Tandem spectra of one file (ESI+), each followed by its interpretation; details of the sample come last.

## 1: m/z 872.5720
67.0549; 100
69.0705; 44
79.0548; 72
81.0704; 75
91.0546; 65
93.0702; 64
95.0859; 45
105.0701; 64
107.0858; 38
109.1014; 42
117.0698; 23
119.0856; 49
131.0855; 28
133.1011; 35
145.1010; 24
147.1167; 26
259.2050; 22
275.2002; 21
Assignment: Small ions: 147.1167 C11H15+, 145.1010 C11H13+, 133.1011 C10H13+, 131.0855 C10H11+, 119.0856 C9H11+, 117.0698 C9H9+, 109.1014 C8H13+, 107.0858 C8H11+, 105.0701 C8H9+, 95.0859 C7H11+, 93.0702 C7H9+, 91.0546 C7H7+, 81.0704 C6H9+, 79.0548 C6H7+, 69.0705 C5H9+, 67.0549 C5H7+. Collision energy 27.5.

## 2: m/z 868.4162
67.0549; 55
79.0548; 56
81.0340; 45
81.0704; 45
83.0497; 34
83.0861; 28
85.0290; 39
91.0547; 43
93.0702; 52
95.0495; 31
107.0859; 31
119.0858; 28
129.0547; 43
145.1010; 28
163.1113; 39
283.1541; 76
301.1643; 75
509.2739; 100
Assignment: Small ions: 145.1010 C11H13+, 129.0547 C6H9O3+, 119.0858 C9H11+, 107.0859 C8H11+, 95.0495 C6H7O+, 93.0702 C7H9+, 91.0547 C7H7+, 85.0290 C4H5O2+, 83.0861 C6H11+, 83.0497 C5H7O+, 81.0704 C6H9+, 81.0340 C5H5O+, 79.0548 C6H7+, 67.0549 C5H7+. Collision energy 27.5.

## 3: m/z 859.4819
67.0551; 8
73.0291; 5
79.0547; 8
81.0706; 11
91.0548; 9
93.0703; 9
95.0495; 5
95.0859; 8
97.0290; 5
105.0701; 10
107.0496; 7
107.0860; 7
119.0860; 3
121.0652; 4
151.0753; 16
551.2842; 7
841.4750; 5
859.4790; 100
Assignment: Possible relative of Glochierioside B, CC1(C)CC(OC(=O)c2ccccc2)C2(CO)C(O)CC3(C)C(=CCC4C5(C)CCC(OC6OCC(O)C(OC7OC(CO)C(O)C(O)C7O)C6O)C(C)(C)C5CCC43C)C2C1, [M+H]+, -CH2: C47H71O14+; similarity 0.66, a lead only. Mass differences fit H2O to 841.4750. Small ions: 121.0652 C8H9O+, 119.0860 C9H11+, 107.0860 C8H11+, 107.0496 C7H7O+, 105.0701 C8H9+, 97.0290 C5H5O2+, 95.0859 C7H11+, 95.0495 C6H7O+, 93.0703 C7H9+, 91.0548 C7H7+, 81.0706 C6H9+, 79.0547 C6H7+, 73.0291 C3H5O2+. Collision energy 27.5.

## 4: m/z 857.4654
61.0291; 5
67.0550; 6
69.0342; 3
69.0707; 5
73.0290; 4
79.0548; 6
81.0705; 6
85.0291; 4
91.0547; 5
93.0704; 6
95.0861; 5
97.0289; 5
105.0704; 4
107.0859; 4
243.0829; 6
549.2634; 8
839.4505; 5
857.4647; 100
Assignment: Small ions: 107.0859 C8H11+, 105.0704 C8H9+, 97.0289 C5H5O2+, 95.0861 C7H11+, 93.0704 C7H9+, 91.0547 C7H7+, 85.0291 C4H5O2+, 81.0705 C6H9+, 79.0548 C6H7+, 73.0290 C3H5O2+, 69.0342 C4H5O+, 61.0291 C2H5O2+. Collision energy 27.5.

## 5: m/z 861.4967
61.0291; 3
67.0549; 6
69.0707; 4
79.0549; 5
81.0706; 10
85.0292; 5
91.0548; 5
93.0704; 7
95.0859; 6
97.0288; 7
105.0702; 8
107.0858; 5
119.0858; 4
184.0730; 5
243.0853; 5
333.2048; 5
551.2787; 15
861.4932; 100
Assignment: Small ions: 119.0858 C9H11+, 107.0858 C8H11+, 105.0702 C8H9+, 97.0288 C5H5O2+, 95.0859 C7H11+, 93.0704 C7H9+, 91.0548 C7H7+, 81.0706 C6H9+, 79.0549 C6H7+, 67.0549 C5H7+, 61.0291 C2H5O2+. Collision energy 27.5.

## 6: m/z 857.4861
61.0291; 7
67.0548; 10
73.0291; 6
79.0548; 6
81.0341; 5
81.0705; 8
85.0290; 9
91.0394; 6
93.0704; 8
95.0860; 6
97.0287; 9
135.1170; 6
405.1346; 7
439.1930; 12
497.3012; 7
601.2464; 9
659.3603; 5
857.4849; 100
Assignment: Small ions: 135.1170 C10H15+, 97.0287 C5H5O2+, 95.0860 C7H11+, 93.0704 C7H9+, 91.0394 C3H7O3+, 85.0290 C4H5O2+, 81.0705 C6H9+, 81.0341 C5H5O+, 79.0548 C6H7+, 73.0291 C3H5O2+, 67.0548 C5H7+, 61.0291 C2H5O2+. Collision energy 27.5.

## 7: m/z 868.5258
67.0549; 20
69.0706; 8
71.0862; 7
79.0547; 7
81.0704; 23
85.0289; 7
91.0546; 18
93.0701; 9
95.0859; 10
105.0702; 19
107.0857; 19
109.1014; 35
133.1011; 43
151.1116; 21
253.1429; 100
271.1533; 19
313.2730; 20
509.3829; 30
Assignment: Small ions: 133.1011 C10H13+, 109.1014 C8H13+, 107.0857 C8H11+, 105.0702 C8H9+, 95.0859 C7H11+, 93.0701 C7H9+, 91.0546 C7H7+, 85.0289 C4H5O2+, 81.0704 C6H9+, 79.0547 C6H7+, 71.0862 C5H11+, 69.0706 C5H9+, 67.0549 C5H7+. Collision energy 27.5.

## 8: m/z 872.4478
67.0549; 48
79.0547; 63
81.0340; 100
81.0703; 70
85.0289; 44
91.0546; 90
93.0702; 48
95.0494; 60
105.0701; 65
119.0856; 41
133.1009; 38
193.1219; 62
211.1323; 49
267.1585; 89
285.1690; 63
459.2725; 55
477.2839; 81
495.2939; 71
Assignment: Small ions: 133.1009 C10H13+, 119.0856 C9H11+, 105.0701 C8H9+, 95.0494 C6H7O+, 93.0702 C7H9+, 91.0546 C7H7+, 85.0289 C4H5O2+, 81.0703 C6H9+, 81.0340 C5H5O+, 79.0547 C6H7+, 67.0549 C5H7+. Collision energy 27.5.

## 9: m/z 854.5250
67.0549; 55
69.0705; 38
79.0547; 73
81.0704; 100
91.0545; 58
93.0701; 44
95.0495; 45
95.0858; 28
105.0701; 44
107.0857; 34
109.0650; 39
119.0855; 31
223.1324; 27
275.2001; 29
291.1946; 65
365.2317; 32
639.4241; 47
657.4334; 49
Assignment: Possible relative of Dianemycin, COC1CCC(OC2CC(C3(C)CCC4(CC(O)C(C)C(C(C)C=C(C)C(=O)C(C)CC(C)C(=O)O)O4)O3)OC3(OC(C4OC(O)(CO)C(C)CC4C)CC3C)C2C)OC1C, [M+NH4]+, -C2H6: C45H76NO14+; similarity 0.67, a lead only. Small ions: 119.0855 C9H11+, 109.0650 C7H9O+, 107.0857 C8H11+, 105.0701 C8H9+, 95.0858 C7H11+, 95.0495 C6H7O+, 93.0701 C7H9+, 91.0545 C7H7+, 81.0704 C6H9+, 79.0547 C6H7+, 69.0705 C5H9+, 67.0549 C5H7+. Collision energy 27.5.

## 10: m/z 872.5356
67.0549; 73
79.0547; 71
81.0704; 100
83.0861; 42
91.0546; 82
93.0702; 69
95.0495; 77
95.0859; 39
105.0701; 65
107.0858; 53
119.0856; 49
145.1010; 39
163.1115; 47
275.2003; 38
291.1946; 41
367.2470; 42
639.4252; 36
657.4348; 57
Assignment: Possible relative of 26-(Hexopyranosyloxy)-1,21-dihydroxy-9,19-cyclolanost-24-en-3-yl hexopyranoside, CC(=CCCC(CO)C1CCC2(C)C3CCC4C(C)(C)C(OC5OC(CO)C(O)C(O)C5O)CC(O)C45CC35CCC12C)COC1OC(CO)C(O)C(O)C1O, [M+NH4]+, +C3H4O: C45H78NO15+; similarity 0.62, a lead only. Small ions: 145.1010 C11H13+, 119.0856 C9H11+, 107.0858 C8H11+, 105.0701 C8H9+, 95.0859 C7H11+, 95.0495 C6H7O+, 93.0702 C7H9+, 91.0546 C7H7+, 83.0861 C6H11+, 81.0704 C6H9+, 79.0547 C6H7+, 67.0549 C5H7+. Collision energy 27.5.

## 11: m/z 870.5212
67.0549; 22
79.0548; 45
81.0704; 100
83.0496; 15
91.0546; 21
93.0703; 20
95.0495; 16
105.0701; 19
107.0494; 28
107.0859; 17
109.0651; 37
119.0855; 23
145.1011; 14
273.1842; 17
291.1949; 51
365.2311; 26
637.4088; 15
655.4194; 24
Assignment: Small ions: 145.1011 C11H13+, 119.0855 C9H11+, 109.0651 C7H9O+, 107.0859 C8H11+, 107.0494 C7H7O+, 105.0701 C8H9+, 95.0495 C6H7O+, 93.0703 C7H9+, 91.0546 C7H7+, 83.0496 C5H7O+, 81.0704 C6H9+, 79.0548 C6H7+, 67.0549 C5H7+. Collision energy 27.5.

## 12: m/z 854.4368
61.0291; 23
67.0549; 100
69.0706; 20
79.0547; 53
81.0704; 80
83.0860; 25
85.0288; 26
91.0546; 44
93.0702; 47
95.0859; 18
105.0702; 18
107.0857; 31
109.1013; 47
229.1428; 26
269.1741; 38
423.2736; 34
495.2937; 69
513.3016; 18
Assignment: Small ions: 109.1013 C8H13+, 107.0857 C8H11+, 105.0702 C8H9+, 95.0859 C7H11+, 93.0702 C7H9+, 91.0546 C7H7+, 85.0288 C4H5O2+, 83.0860 C6H11+, 81.0704 C6H9+, 79.0547 C6H7+, 69.0706 C5H9+, 67.0549 C5H7+, 61.0291 C2H5O2+. Collision energy 27.5.

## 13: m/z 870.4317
67.0549; 51 "C5H7+"
79.0547; 51 "C6H7+"
81.0339; 100 "C5H5O+"
81.0704; 48 "C6H9+"
83.0496; 33 "C5H7O+"
83.0860; 33 "C6H11+"
85.0288; 52 "C4H5O2+"
91.0546; 56 "C7H7+"
93.0702; 37 "C7H9+"
95.0494; 47 "C6H7O+"
105.0701; 33 "C8H9+"
119.0855; 34 "C9H11+"
129.0546; 32 "C6H9O3+"
193.1219; 80 "C12H17O2+"
211.1325; 81 "C12H19O3+"
285.1690; 58 "C15H25O5+"
301.1642; 33 "C15H25O6+"
511.2893; 62 "C27H43O9+"
Assignment: Tentative composition C39H68NO20+. Collision energy 27.5.

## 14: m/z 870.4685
67.0549; 32 "C5H7+"
79.0548; 25 "C6H7+"
81.0340; 49 "C5H5O+"
81.0704; 41 "C6H9+"
83.0860; 17 "C6H11+"
91.0545; 21 "C7H7+"
93.0702; 31 "C7H9+"
95.0494; 19 "C6H7O+"
95.0859; 15 "C7H11+"
105.0701; 16 "C8H9+"
107.0858; 18 "C8H11+"
119.0857; 14 "C9H11+"
133.1012; 13 "C10H13+"
149.1321; 12 "C11H17+"
193.1219; 11 "C12H17O2+"
267.1584; 41 "C15H23O4+"
269.1738; 26 "C15H25O4+"
461.2888; 100 "C27H41O6+"
Assignment: C40H72NO19+; most likely C40H68O19 as [M+NH4]+. No structure assigned. Collision energy 27.5.

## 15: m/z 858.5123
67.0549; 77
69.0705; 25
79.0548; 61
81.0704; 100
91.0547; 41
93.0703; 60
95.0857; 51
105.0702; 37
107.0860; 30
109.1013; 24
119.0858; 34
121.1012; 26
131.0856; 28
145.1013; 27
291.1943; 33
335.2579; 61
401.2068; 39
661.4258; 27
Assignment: Small ions: 145.1013 C11H13+, 131.0856 C10H11+, 121.1012 C9H13+, 119.0858 C9H11+, 109.1013 C8H13+, 107.0860 C8H11+, 105.0702 C8H9+, 95.0857 C7H11+, 93.0703 C7H9+, 91.0547 C7H7+, 81.0704 C6H9+, 79.0548 C6H7+, 69.0705 C5H9+, 67.0549 C5H7+. Collision energy 27.5.

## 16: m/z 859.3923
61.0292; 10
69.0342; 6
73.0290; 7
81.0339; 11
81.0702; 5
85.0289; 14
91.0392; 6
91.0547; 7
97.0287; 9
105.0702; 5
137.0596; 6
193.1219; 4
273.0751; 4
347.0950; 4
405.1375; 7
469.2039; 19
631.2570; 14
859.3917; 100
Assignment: Small ions: 105.0702 C8H9+, 97.0287 C5H5O2+, 91.0547 C7H7+, 91.0392 C3H7O3+, 85.0289 C4H5O2+, 81.0702 C6H9+, 81.0339 C5H5O+, 73.0290 C3H5O2+, 69.0342 C4H5O+, 61.0292 C2H5O2+. Collision energy 27.5.

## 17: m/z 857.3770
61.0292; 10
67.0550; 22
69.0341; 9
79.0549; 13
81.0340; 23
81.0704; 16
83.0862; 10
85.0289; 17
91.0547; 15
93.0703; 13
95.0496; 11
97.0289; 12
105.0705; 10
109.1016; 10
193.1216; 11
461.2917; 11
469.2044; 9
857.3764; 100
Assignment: Small ions: 109.1016 C8H13+, 105.0705 C8H9+, 97.0289 C5H5O2+, 95.0496 C6H7O+, 93.0703 C7H9+, 91.0547 C7H7+, 85.0289 C4H5O2+, 83.0862 C6H11+, 81.0704 C6H9+, 81.0340 C5H5O+, 79.0549 C6H7+, 69.0341 C4H5O+, 67.0550 C5H7+. Collision energy 27.5.

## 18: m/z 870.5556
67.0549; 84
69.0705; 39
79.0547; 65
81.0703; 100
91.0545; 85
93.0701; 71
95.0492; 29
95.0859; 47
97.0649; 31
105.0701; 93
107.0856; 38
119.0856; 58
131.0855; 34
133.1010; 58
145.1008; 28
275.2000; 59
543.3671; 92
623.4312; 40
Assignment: Small ions: 145.1008 C11H13+, 133.1010 C10H13+, 131.0855 C10H11+, 119.0856 C9H11+, 107.0856 C8H11+, 105.0701 C8H9+, 97.0649 C6H9O+, 95.0859 C7H11+, 95.0492 C6H7O+, 93.0701 C7H9+, 91.0545 C7H7+, 81.0703 C6H9+, 79.0547 C6H7+, 69.0705 C5H9+, 67.0549 C5H7+. Collision energy 27.5.

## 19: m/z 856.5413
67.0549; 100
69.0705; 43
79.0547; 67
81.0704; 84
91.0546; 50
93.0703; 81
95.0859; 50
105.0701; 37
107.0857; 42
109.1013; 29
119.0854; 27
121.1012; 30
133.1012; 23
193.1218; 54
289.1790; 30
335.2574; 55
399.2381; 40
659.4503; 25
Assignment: Small ions: 133.1012 C10H13+, 121.1012 C9H13+, 119.0854 C9H11+, 109.1013 C8H13+, 107.0857 C8H11+, 105.0701 C8H9+, 95.0859 C7H11+, 93.0703 C7H9+, 91.0546 C7H7+, 81.0704 C6H9+, 79.0547 C6H7+, 69.0705 C5H9+, 67.0549 C5H7+. Collision energy 27.5.

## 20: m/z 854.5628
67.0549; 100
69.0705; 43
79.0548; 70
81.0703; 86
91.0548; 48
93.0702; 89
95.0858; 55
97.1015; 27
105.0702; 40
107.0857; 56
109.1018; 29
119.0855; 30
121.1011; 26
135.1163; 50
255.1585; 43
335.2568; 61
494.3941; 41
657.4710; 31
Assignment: Small ions: 135.1163 C10H15+, 121.1011 C9H13+, 119.0855 C9H11+, 109.1018 C8H13+, 107.0857 C8H11+, 105.0702 C8H9+, 97.1015 C7H13+, 95.0858 C7H11+, 93.0702 C7H9+, 91.0548 C7H7+, 81.0703 C6H9+, 79.0548 C6H7+, 69.0705 C5H9+, 67.0549 C5H7+. Collision energy 27.5.

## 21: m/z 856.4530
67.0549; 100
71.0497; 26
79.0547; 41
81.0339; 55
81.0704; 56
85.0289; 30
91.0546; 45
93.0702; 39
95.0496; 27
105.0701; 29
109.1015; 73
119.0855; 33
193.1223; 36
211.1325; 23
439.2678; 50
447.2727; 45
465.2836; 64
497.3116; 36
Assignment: Small ions: 119.0855 C9H11+, 109.1015 C8H13+, 105.0701 C8H9+, 95.0496 C6H7O+, 93.0702 C7H9+, 91.0546 C7H7+, 85.0289 C4H5O2+, 81.0704 C6H9+, 81.0339 C5H5O+, 79.0547 C6H7+, 71.0497 C4H7O+, 67.0549 C5H7+. Collision energy 27.5.

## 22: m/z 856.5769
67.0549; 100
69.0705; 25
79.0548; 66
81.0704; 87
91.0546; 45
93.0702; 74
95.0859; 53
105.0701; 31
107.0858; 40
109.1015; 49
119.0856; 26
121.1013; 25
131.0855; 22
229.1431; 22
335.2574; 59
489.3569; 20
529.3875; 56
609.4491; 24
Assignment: Small ions: 131.0855 C10H11+, 121.1013 C9H13+, 119.0856 C9H11+, 109.1015 C8H13+, 107.0858 C8H11+, 105.0701 C8H9+, 95.0859 C7H11+, 93.0702 C7H9+, 91.0546 C7H7+, 81.0704 C6H9+, 79.0548 C6H7+, 69.0705 C5H9+, 67.0549 C5H7+. Collision energy 27.5.

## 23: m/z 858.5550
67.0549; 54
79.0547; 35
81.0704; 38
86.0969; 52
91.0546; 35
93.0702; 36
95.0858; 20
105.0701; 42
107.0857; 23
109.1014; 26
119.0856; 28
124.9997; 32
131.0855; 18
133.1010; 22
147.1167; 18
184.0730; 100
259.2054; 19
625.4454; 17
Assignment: Small ions: 147.1167 C11H15+, 133.1010 C10H13+, 131.0855 C10H11+, 119.0856 C9H11+, 109.1014 C8H13+, 107.0857 C8H11+, 105.0701 C8H9+, 95.0858 C7H11+, 93.0702 C7H9+, 91.0546 C7H7+, 86.0969 C5H12N+, 81.0704 C6H9+, 79.0547 C6H7+, 67.0549 C5H7+. Collision energy 27.5.

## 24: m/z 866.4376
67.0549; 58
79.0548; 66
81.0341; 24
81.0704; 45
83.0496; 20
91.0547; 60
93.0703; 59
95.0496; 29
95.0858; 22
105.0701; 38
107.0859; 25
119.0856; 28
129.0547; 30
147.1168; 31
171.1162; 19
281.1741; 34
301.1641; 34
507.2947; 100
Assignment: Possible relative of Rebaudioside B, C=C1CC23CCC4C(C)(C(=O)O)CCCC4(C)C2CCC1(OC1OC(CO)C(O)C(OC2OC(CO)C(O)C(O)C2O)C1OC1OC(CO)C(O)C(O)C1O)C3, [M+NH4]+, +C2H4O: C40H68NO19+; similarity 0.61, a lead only. Small ions: 171.1162 C13H15+, 147.1168 C11H15+, 129.0547 C6H9O3+, 119.0856 C9H11+, 107.0859 C8H11+, 105.0701 C8H9+, 95.0858 C7H11+, 95.0496 C6H7O+, 93.0703 C7H9+, 91.0547 C7H7+, 83.0496 C5H7O+, 81.0704 C6H9+, 81.0341 C5H5O+, 79.0548 C6H7+, 67.0549 C5H7+. Collision energy 27.5.

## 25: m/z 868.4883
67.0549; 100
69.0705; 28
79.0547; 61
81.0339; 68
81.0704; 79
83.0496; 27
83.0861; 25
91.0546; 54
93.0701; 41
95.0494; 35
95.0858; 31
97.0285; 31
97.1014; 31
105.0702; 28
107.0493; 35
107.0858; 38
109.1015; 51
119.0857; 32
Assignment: Small ions: 119.0857 C9H11+, 109.1015 C8H13+, 107.0858 C8H11+, 107.0493 C7H7O+, 105.0702 C8H9+, 97.1014 C7H13+, 97.0285 C5H5O2+, 95.0858 C7H11+, 95.0494 C6H7O+, 93.0701 C7H9+, 91.0546 C7H7+, 83.0861 C6H11+, 83.0496 C5H7O+, 81.0704 C6H9+, 81.0339 C5H5O+, 79.0547 C6H7+, 69.0705 C5H9+, 67.0549 C5H7+. Collision energy 27.5.

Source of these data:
Study organism: Cercis glabra
Mass spectrometer: Q Exactive
Dataset: Reference metabolome of Cercis glabra, several tissues, redundant spectra removed
